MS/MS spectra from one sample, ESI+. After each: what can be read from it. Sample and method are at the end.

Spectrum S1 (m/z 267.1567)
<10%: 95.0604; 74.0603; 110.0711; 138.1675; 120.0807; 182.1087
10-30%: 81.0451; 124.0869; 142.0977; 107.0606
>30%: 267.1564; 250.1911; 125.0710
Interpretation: Tentative composition C13H24NaO4+. Another ion of the same compound would help confirm this. Much of the strong signal is not assigned to this ion. tR 183 s.

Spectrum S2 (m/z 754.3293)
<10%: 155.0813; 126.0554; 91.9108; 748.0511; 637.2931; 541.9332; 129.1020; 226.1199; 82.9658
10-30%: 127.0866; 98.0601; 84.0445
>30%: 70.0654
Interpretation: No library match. No formula scored well. By mass alone: 155.0813 C7H11N2O2+, 127.0866 C6H11N2O+, 126.0554 C6H8NO2+, 98.0601 C5H8NO+, 84.0445 C4H6NO+, 70.0654 C4H8N+. Often a marker: 70.0654 (proline immonium); isomers are possible. tR 172 s.

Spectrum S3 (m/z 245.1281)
<10%: 101.0594 [C5H9O2+ loss of C9H8N2]; 83.0492 [C5H7O+ loss of C9H10N2O]; 136.9532; 112.0120; 91.9124; 84.9598; 74.0816; 71.0690; 62.9388
10-30%: 245.1308 [C14H17N2O2+ (precursor)]; 120.0807 [C8H10N+ loss of C6H7NO2]; 147.0765; 111.0440 [C6H7O2+ loss of C8H10N2]
>30%: 70.0655 [C4H8N+ loss of C10H9NO2]
Interpretation: [M+H]+ of C14H16N2O2; a weak lead is cyclo(L-Phe-D-Pro), O=C1NC(Cc2ccccc2)C(=O)N2CCCC12 or something close to it. tR 176 s.
Chance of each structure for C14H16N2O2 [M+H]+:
cyclo(L-Phe-D-Pro), O=C1NC(Cc2ccccc2)C(=O)N2CCCC12: 0.33
not listed: 0.67

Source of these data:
Organism or sample type: Homo sapiens
MS platform: Q Exactive
Sample metadata: extract: 80% methanol; time: 19:00 h; material: saliva
Title: SEED - Saliva Dataset
Repository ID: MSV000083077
